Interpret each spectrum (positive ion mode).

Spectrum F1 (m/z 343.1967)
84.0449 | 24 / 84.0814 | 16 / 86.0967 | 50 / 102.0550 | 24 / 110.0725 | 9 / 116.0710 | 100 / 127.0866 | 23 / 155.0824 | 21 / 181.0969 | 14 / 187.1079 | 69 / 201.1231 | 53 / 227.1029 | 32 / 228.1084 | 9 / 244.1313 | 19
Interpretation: C15H27N4O5+; most likely C15H26N4O5 as [M+H]+. No structure assigned. (p = 0.74). RT 1.4 min.
Peaks: 227.1029 C10H15N2O4+ loss of C5H12N2O | 201.1231 C9H17N2O3+ loss of C6H10N2O2 | 187.1079 C8H15N2O3+ loss of C7H12N2O2 | 181.0969 C9H13N2O2+ loss of C6H14N2O3 | 155.0824 C7H11N2O2+ loss of C8H16N2O3 | 127.0866 C6H11N2O+ | 116.0710 C5H10NO2+ | 102.0550 C4H8NO2+ | 86.0967 C5H12N+ | 84.0814 C5H10N+ | 84.0449 C4H6NO+

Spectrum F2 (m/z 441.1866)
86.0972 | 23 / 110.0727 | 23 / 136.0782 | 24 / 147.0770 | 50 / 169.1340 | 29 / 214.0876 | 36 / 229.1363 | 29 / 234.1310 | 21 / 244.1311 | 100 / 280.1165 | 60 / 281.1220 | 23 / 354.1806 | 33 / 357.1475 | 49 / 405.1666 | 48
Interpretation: C20H29N2O9+; most likely C20H28N2O9 as [M+H]+. No structure assigned. Class: Carboxylic acids and derivatives. A better scan would help confirm this. (p = 0.87). RT 1.4 min.
Peaks: 405.1666 C20H25N2O7+ loss of 2 H2O | 354.1806 C17H26N2O6+• | 280.1165 C14H18NO5+ loss of C6H11NO4 | 169.1340 C9H17N2O+ | 147.0770 C5H11N2O3+ | 86.0972 C5H12N+
Possible structures for C20H28N2O9 [M+H]+ (probability): O=C(CNC(Cc1ccc(O)cc1)C(=O)N1CCCC1C(=O)O)C(O)C(O)C(O)CO (in silico): 0.06 | O=C(O)C1CCCN1C(=O)C(Cc1ccc(O)cc1)NCC1(O)OC(CO)C(O)C1O (in silico): 0.05 | not listed: 0.89

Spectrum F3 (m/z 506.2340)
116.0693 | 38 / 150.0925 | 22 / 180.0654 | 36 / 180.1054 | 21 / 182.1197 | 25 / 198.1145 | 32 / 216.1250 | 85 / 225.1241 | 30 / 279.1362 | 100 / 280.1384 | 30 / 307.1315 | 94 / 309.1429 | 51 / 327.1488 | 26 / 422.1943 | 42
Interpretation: C21H36N3O11+; most likely C21H35N3O11 as [M+H]+. No structure assigned. (p = 0.73). RT 1.5 min.
Peaks: 422.1943 C20H28N3O7+ loss of CH8O4 | 309.1429 C15H21N2O5+ loss of C6H15NO6 | 279.1362 C19H19O2+ | 225.1241 C11H17N2O3+ | 216.1250 C13H16N2O+• | 198.1145 C13H14N2+• | 180.0654 C9H10NO3+
Possible structures for C21H35N3O11 [M+H]+ (probability): CC(C)C(NCC(=O)C(O)C(O)C(O)CO)C(=O)NC(CCC(=O)O)C(=O)N1CCCC1C(=O)O (in silico): 0.13 | not listed: 0.87

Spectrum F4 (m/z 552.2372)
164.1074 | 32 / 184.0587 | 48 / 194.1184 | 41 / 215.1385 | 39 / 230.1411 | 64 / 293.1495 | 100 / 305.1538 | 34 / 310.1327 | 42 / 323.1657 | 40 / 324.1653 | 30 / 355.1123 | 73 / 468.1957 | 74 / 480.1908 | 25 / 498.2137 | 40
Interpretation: Ion formula probably C22H38N3O13+. A better scan would help confirm this. (p = 0.73). RT 1.4 min.
Peaks: 468.1957 C21H30N3O9+ loss of CH8O4 | 324.1653 C13H26NO8+ | 323.1657 C21H23O3+ | 293.1495 C15H21N2O4+ | 230.1411 C14H18N2O+• | 215.1385 C10H19N2O3+ | 194.1184 C11H16NO2+ | 164.1074 C10H14NO+

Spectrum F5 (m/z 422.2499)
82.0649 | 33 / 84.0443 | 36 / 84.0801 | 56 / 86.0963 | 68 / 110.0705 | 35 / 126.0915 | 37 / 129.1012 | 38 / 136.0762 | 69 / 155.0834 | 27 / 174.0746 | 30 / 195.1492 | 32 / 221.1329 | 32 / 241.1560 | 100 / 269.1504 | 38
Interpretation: C18H36N3O8+; most likely C18H35N3O8 as [M+H]+. No structure assigned. A better scan would help confirm this. (p = 0.75). RT 1.3 min.
Peaks: 241.1560 C12H21N2O3+ loss of C6H15NO5 | 221.1329 C17H17+ | 195.1492 C11H19N2O+ | 136.0762 C8H10NO+ | 129.1012 C6H13N2O+ | 126.0915 C7H12NO+ | 110.0705 C5H8N3+ | 86.0963 C5H12N+ | 84.0801 C5H10N+ | 84.0443 C4H6NO+ | 82.0649 C5H8N+

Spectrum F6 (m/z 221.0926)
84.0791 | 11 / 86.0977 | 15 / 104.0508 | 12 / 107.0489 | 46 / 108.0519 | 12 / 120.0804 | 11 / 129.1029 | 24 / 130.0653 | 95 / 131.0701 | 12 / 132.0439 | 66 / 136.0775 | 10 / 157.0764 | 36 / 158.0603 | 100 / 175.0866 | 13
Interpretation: [M+H]+ of C11H12N2O3; best candidate, uncertain: Oxindolylalanine, NC(CC1C(=O)Nc2ccccc21)C(=O)O. (p = 0.53). RT 1.3 min.
Peaks: 175.0866 C10H11N2O+ loss of CH2O2 | 158.0603 C10H8NO+ loss of CH5NO2 | 157.0764 C10H9N2+ loss of CH2O2 + H2O | 132.0439 C8H6NO+ loss of C3H7NO2 | 130.0653 C9H8N+ loss of C2H5NO3 | 120.0804 C8H10N+ loss of C3H3NO3 | 107.0489 C7H7O+ loss of C4H6N2O2
Possible structures for C11H12N2O3 [M+H]+ (probability): Oxindolylalanine, NC(CC1C(=O)Nc2ccccc21)C(=O)O: 0.53 | not listed: 0.47

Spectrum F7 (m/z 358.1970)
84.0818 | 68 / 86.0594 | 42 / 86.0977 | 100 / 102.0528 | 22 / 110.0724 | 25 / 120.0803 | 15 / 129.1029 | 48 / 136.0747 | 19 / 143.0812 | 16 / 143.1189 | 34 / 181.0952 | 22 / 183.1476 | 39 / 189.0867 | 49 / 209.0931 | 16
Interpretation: Ion formula probably C16H28N3O6+. A better scan would help confirm this. (p = 0.84). RT 1.3 min.
Peaks: 209.0931 C10H13N2O3+ loss of C6H15NO3 | 189.0867 C7H13N2O4+ loss of C9H15NO2 | 143.1189 C7H15N2O+ | 143.0812 C6H11N2O2+ | 136.0747 C8H10NO+ | 129.1029 C6H13N2O+ | 120.0803 C8H10N+ | 86.0594 C4H8NO+

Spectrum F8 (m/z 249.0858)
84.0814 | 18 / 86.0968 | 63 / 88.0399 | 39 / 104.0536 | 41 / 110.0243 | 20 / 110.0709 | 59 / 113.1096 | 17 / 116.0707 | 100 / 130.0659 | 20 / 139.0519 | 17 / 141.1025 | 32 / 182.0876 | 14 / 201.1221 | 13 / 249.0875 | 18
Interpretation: C10H14N2NaO4+; most likely C10H14N2O4 as [M+Na]+. No structure assigned. A better scan would help confirm this. (p = 0.72). RT 1.4 min.
Peaks: 249.0875 C10H14N2NaO4+ (precursor) | 141.1025 C7H13N2O+ loss of C3HNaO3 | 130.0659 C9H8N+ loss of CH6NNaO4 | 116.0707 C5H10NO2+ loss of C5H4NNaO2 | 110.0243 C5H4NO2+ loss of C5H10NNaO2 | 88.0399 C3H6NO2+ loss of C7H8NNaO2 | 86.0968 C5H12N+ loss of C5H2NNaO4 | 84.0814 C5H10N+ loss of C5H4NNaO4
Possible structures for C10H14N2O4 [M+Na]+ (probability): Carbidopa, CC(Cc1ccc(O)c(O)c1)(NN)C(=O)O: 0.28 | Porphobilinogen, NCc1[nH]cc(CCC(=O)O)c1CC(=O)O: 0.08 | not listed: 0.64

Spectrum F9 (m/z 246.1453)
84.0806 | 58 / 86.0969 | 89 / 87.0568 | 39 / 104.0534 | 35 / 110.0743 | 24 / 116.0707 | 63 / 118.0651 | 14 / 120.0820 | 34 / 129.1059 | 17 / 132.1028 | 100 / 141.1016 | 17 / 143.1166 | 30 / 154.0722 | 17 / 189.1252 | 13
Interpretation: C10H20N3O4+; most likely C10H19N3O4 as [M+H]+. No structure assigned. A better scan would help confirm this. (p = 0.79). RT 1.5 min.
Peaks: 141.1016 C7H13N2O+ loss of C3H7NO3 | 132.1028 C6H14NO2+ loss of C4H6N2O2 | 118.0651 C8H8N+ loss of C2H12N2O4 | 116.0707 C5H10NO2+ loss of C5H10N2O2 | 86.0969 C5H12N+ loss of C5H8N2O4 | 84.0806 C5H10N+ loss of C5H10N2O4
Possible structures for C10H19N3O4 [M+H]+ (probability): Gly-Gly-Ile, CCC(C)C(NC(=O)CNC(=O)CN)C(=O)O: 0.16 | Gly-Gly-Leu, CC(C)CC(NC(=O)CNC(=O)CN)C(=O)O: 0.07 | Gly-Leu-Gly, CC(C)CC(NC(=O)CN)C(=O)NCC(=O)O: 0.06 | not listed: 0.71

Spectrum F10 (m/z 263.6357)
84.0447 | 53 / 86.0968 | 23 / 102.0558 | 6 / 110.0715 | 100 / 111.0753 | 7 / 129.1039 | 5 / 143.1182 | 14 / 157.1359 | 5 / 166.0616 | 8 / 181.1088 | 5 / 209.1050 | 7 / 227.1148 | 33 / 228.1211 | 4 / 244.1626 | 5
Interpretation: No confident match or formula. RT 1.5 min.

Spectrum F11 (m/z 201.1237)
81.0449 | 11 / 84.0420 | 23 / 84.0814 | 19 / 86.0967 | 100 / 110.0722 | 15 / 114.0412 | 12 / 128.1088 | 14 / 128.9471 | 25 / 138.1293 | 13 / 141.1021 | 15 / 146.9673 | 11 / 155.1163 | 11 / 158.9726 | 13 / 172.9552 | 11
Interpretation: C9H17N2O3+; most likely C9H16N2O3 as [M+H]+. No structure assigned. RT 1.4 min.

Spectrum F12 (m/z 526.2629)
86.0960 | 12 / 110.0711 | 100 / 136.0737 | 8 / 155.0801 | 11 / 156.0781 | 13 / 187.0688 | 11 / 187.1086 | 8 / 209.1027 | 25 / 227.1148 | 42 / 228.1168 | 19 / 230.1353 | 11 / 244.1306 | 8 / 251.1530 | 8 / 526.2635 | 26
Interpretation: C22H36N7O8+; most likely C22H35N7O8 as [M+H]+. No structure assigned. (p = 0.90). RT 1.5 min.
Peaks: 526.2635 C22H36N7O8+ (precursor) | 251.1530 C17H19N2+ | 230.1353 C7H16N7O2+ | 227.1148 C9H15N4O3+ | 187.1086 C8H15N2O3+ | 187.0688 C5H9N5O3+• | 155.0801 C5H9N5O+• | 110.0711 C5H8N3+ | 86.0960 C5H12N+
Possible structures for C22H35N7O8 [M+H]+ (probability): CC(C)CC(NC(=O)CNC(=O)C(N)CCC(=O)O)C(=O)NC(Cc1cnc[nH]1)C(=O)NC(C)C(=O)O: 0.12 | not listed: 0.88

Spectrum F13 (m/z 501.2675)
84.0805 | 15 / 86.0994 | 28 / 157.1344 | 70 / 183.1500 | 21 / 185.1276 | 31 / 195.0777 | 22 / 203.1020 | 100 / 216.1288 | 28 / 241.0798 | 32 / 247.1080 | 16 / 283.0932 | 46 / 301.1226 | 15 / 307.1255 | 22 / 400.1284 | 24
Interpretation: Ion formula probably C21H37N6O8+. A better scan would help confirm this. (p = 0.75). RT 1.5 min.
Peaks: 307.1255 C10H19N4O7+ loss of C11H18N2O | 283.0932 C12H15N2O6+ | 247.1080 C13H15N2O3+ | 203.1020 C8H15N2O4+ | 185.1276 C9H17N2O2+ | 183.1500 C10H19N2O+ | 157.1344 C8H17N2O+ | 84.0805 C5H10N+
Possible structures for C21H36N6O8 [M+H]+ (probability): CC(C)CC(NC(=O)C(C)N)C(=O)NC(CC(N)=O)C(=O)NC(CO)C(=O)N1CCCC1C(=O)O: 0.09 | CCC(C)C(N)C(=O)NC(C)C(=O)NCC(=O)NCC(=O)N1CCCC1C(=O)NC(CO)C(=O)O: 0.06 | not listed: 0.85

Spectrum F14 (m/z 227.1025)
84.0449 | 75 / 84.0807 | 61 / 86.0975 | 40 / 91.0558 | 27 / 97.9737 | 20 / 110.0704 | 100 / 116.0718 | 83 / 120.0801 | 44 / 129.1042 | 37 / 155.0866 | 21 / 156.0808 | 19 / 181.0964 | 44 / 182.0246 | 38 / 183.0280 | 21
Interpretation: C10H15N2O4+; most likely C10H14N2O4 as [M+H]+. No structure assigned. Much of the strong signal is not assigned to this ion. RT 1.3 min.

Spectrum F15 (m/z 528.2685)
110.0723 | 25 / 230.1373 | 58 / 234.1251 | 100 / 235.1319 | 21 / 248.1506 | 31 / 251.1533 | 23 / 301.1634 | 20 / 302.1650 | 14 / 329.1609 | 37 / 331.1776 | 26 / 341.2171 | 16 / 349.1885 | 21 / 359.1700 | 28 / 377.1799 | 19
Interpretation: C23H38N5O9+; most likely C23H37N5O9 as [M+H]+. No structure assigned. (p = 0.77). RT 1.3 min.
Peaks: 359.1700 C17H27O8+ loss of C6H11N5O | 331.1776 C17H23N4O3+ loss of C6H15NO6 | 329.1609 C16H25O7+ loss of C7H13N5O2 | 302.1650 C20H20N3+ | 251.1533 C17H19N2+ | 235.1319 C14H19O3+ | 234.1251 C14H18O3+•
Possible structures for C23H37N5O9 [M+H]+ (probability): CC(C)CC(NCC(=O)C(O)C(O)C(O)CO)C(=O)NC(Cc1cnc[nH]1)C(=O)N1CCCC1C(=O)O (in silico): 0.17 | CCC(C)C(NCC(=O)C(O)C(O)C(O)CO)C(=O)NC(Cc1cnc[nH]1)C(=O)N1CCCC1C(=O)O (in silico): 0.03 | not listed: 0.80

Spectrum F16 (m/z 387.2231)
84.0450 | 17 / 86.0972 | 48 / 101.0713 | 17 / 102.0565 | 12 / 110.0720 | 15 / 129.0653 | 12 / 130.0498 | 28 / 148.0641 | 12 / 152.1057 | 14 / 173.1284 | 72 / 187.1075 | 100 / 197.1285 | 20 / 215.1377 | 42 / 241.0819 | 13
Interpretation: Ion formula probably C17H31N4O6+. (p = 0.67). RT 1.3 min.
Peaks: 241.0819 C10H13N2O5+ loss of C7H18N2O | 215.1377 C10H19N2O3+ loss of C7H12N2O3 | 197.1285 C10H17N2O2+ loss of C7H14N2O4 | 187.1075 C8H15N2O3+ | 173.1284 C8H17N2O2+ | 152.1057 C7H12N4+• | 148.0641 C8H8N2O+• | 130.0498 C5H8NO3+ | 129.0653 C5H9N2O2+ | 110.0720 C5H8N3+ | 101.0713 C4H9N2O+ | 86.0972 C5H12N+ | 84.0450 C4H6NO+

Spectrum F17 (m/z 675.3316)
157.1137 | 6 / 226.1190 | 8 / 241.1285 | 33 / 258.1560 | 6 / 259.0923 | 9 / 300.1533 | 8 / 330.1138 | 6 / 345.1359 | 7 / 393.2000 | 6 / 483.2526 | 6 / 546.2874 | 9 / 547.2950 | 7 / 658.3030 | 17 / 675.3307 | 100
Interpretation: C27H47N8O12+; most likely C27H46N8O12 as [M+H]+. No structure assigned. A better scan would help confirm this. (p = 0.76). RT 1.4 min.
Peaks: 675.3307 C27H47N8O12+ (precursor) | 658.3030 C27H44N7O12+ loss of NH3 | 546.2874 C22H40N7O9+ loss of C5H7NO3 | 258.1560 C10H20N5O3+ | 226.1190 C10H16N3O3+
Possible structures for C27H46N8O12 [M+H]+ (probability): CC(C)CC(NC(=O)C(CCC(=O)O)NC(=O)C(N)CCCN=C(N)N)C(=O)NC(CCC(=O)O)C(=O)NC(CCC(=O)O)C(=O)O: 0.12 | CCC(C)C(NC(=O)C(CCC(=O)O)NC(=O)C(N)CCCNC(=N)N)C(=O)NC(CCC(=O)O)C(=O)NC(CCC(=O)O)C(=O)O (in silico): 0.03 | not listed: 0.85

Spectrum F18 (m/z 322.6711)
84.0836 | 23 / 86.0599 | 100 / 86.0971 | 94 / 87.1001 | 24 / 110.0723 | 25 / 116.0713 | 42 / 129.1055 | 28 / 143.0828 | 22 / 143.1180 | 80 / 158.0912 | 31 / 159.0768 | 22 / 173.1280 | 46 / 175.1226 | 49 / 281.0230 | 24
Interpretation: By mass alone: 116.0713 C5H10NO2+, 86.0971 C5H12N+, 86.0599 C4H8NO+. RT 1.4 min.

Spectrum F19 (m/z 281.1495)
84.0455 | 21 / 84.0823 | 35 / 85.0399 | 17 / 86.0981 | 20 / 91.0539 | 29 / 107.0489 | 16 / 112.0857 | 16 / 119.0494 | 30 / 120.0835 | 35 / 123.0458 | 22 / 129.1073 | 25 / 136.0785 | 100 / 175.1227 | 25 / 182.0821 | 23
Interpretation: C14H21N2O4+; most likely C14H20N2O4 as [M+H]+. No structure assigned. Much of the strong signal is not assigned to this ion. RT 1.4 min.

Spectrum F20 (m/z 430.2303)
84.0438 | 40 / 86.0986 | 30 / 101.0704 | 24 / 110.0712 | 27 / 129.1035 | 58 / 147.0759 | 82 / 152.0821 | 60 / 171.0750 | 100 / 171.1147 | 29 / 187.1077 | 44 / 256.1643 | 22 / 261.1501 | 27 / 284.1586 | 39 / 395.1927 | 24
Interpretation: C18H32N5O7+; most likely C18H31N5O7 as [M+H]+. No structure assigned. A better scan would help confirm this. (p = 0.92). RT 1.4 min.
Peaks: 395.1927 C18H27N4O6+ loss of H2O + NH3 | 256.1643 C12H22N3O3+ loss of C6H10N2O4 | 187.1077 C8H15N2O3+ | 171.0750 C5H9N5O2+• | 152.0821 C7H10N3O+ | 147.0759 C5H11N2O3+ | 110.0712 C5H8N3+ | 101.0704 C4H9N2O+ | 84.0438 C4H6NO+

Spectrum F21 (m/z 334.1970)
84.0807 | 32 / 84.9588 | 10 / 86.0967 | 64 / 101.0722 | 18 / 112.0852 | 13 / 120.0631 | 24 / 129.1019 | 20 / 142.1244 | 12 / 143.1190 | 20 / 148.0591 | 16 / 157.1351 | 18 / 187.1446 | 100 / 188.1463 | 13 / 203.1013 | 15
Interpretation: C14H28N3O6+; most likely C14H27N3O6 as [M+H]+. No structure assigned. A better scan would help confirm this. (p = 0.92). RT 1.3 min.
Peaks: 187.1446 C9H19N2O2+ loss of C5H9NO4 | 129.1019 C6H13N2O+ | 86.0967 C5H12N+ | 84.0807 C5H10N+

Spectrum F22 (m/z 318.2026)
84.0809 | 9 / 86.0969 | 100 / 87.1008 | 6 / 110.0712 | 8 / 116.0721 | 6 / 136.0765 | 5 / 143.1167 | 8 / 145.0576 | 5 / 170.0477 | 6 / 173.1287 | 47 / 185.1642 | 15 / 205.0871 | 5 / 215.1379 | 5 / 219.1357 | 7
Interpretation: C14H28N3O5+; most likely C14H27N3O5 as [M+H]+. No structure assigned. (p = 0.86). RT 1.3 min.
Peaks: 215.1379 C10H19N2O3+ loss of C4H9NO2 | 185.1642 C10H21N2O+ loss of C4H7NO4 | 173.1287 C8H17N2O2+ loss of C6H11NO3 | 136.0765 C8H10NO+ loss of C6H18N2O4 | 110.0712 C5H8N3+ | 86.0969 C5H12N+ | 84.0809 C5H10N+
Possible structures for C14H27N3O5 [M+H]+ (probability): Val-Leu-Ser, CC(C)CC(NC(=O)C(N)C(C)C)C(=O)NC(CO)C(=O)O: 0.07 | Leu-Ser-Val, CC(C)CC(N)C(=O)NC(CO)C(=O)NC(C(=O)O)C(C)C: 0.04 | Ser-Leu-Val, CC(C)CC(NC(=O)C(N)CO)C(=O)NC(C(=O)O)C(C)C: 0.04 | Val-Ile-Ser, CCC(C)C(NC(=O)C(N)C(C)C)C(=O)NC(CO)C(=O)O: 0.03 | not listed: 0.82

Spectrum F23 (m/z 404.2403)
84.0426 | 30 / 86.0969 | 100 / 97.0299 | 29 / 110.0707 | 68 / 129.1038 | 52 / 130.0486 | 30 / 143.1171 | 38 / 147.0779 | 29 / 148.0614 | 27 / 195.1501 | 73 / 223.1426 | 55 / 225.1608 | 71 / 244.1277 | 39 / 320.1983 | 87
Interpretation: C18H34N3O7+; most likely C18H33N3O7 as [M+H]+. No structure assigned. A better scan would help confirm this. (p = 0.81). RT 1.3 min.
Peaks: 320.1983 C17H26N3O3+ loss of CH8O4 | 244.1277 C10H18N3O4+ loss of C8H16O3 | 225.1608 C12H21N2O2+ loss of C6H13NO5 | 195.1501 C11H19N2O+ | 143.1171 C7H15N2O+ | 110.0707 C5H8N3+ | 86.0969 C5H12N+

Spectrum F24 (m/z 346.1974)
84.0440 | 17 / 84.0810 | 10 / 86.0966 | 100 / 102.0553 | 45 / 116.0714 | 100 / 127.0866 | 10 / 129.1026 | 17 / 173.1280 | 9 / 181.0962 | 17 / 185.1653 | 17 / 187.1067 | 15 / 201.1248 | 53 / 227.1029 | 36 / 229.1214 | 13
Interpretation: C15H28N3O6+; most likely C15H27N3O6 as [M+H]+. No structure assigned. (p = 0.89). RT 1.4 min.
Peaks: 229.1214 C13H15N3O+• | 227.1029 C10H15N2O4+ loss of C5H13NO2 | 187.1067 C8H15N2O3+ loss of C7H13NO3 | 185.1653 C10H21N2O+ loss of C5H7NO5 | 181.0962 C9H13N2O2+ loss of C6H15NO4 | 173.1280 C8H17N2O2+ loss of C7H11NO4 | 129.1026 C6H13N2O+ | 127.0866 C6H11N2O+ | 116.0714 C5H10NO2+ | 102.0553 C4H8NO2+ | 86.0966 C5H12N+ | 84.0810 C5H10N+ | 84.0440 C4H6NO+

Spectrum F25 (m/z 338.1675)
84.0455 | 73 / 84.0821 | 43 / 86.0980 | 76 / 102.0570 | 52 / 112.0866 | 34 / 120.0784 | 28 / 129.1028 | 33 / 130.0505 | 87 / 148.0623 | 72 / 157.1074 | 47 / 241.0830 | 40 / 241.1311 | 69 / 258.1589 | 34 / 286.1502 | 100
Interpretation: By mass alone: 130.0505 C5H8NO3+, 129.1028 C6H13N2O+, 112.0866 C5H10N3+. RT 1.3 min.

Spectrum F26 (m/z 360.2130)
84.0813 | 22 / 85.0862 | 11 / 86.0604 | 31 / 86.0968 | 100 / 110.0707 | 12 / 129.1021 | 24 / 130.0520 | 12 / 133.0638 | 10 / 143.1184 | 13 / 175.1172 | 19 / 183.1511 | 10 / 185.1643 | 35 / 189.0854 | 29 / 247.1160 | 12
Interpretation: Ion formula probably C16H30N3O6+. (p = 0.86). RT 1.5 min.
Peaks: 185.1643 C10H21N2O+ loss of C6H9NO5 | 143.1184 C7H15N2O+ | 133.0638 C7H7N3+• | 130.0520 C8H6N2+• | 129.1021 C6H13N2O+ | 110.0707 C5H8N3+ | 86.0968 C5H12N+ | 86.0604 C4H8NO+ | 84.0813 C5H10N+
Possible structures for C16H29N3O6 [M+H]+ (probability): Leu-Val-Glu, CC(C)CC(N)C(=O)NC(C(=O)NC(CCC(=O)O)C(=O)O)C(C)C: 0.15 | Ile-Val-Glu, CCC(C)C(N)C(=O)NC(C(=O)NC(CCC(=O)O)C(=O)O)C(C)C: 0.10 | Val-Ile-Glu, CCC(C)C(NC(=O)C(N)C(C)C)C(=O)NC(CCC(=O)O)C(=O)O: 0.10 | N-(tert-butoxycarbonyl)-isoleucyl-glutamine, CCC(C)C(NC(=O)OC(C)(C)C)C(=O)NC(CCC(N)=O)C(=O)O: 0.07 | not listed: 0.58

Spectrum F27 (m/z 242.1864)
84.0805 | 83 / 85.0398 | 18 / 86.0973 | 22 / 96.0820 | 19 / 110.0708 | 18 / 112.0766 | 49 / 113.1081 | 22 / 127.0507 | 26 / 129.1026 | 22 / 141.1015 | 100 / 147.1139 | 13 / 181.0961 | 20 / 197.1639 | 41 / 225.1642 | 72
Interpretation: Ion formula probably C12H24N3O2+. (p = 0.64). RT 1.3 min.
Peaks: 197.1639 C11H21N2O+ loss of CH3NO | 141.1015 C7H13N2O+ loss of C5H11NO | 129.1026 C6H13N2O+ loss of C6H11NO | 127.0507 C5H7N2O2+ loss of C7H17N | 113.1081 C6H13N2+ loss of C6H11NO2 | 112.0766 C6H10NO+ loss of C6H14N2O | 110.0708 C5H8N3+ loss of C7H16O2 | 86.0973 C5H12N+ loss of C7H12N2O2 | 85.0398 C3H5N2O+ loss of C9H19NO | 84.0805 C5H10N+ loss of C7H14N2O2

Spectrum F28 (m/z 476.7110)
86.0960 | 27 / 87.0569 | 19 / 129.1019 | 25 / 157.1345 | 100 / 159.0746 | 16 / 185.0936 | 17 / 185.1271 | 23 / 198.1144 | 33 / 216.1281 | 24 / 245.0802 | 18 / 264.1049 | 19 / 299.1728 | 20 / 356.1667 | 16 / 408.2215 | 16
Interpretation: By mass alone: 86.0960 C5H12N+. RT 1.3 min.

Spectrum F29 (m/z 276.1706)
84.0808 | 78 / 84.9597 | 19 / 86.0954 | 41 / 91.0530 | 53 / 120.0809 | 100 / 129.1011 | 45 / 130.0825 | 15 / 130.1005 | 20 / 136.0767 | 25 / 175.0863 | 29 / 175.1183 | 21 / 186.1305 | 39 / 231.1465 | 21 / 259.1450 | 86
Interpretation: Ion formula probably C15H22N3O2+. A better scan would help confirm this. RT 1.4 min.

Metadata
Organism or sample type: Cutibacterium acnes
Acquired on: maXis
Study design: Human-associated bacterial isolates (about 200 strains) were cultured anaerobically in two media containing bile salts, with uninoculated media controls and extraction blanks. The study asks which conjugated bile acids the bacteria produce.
Sample metadata: strain: Propionibacterium acnes HL005PA3; extract: methanol; material: bacterial culture; method: polar C18 reverse phase, positive ESI, maXis Q-ToF; medium: reinforced clostridial medium with bile salts; time: 72 h anaerobic incubation
Study: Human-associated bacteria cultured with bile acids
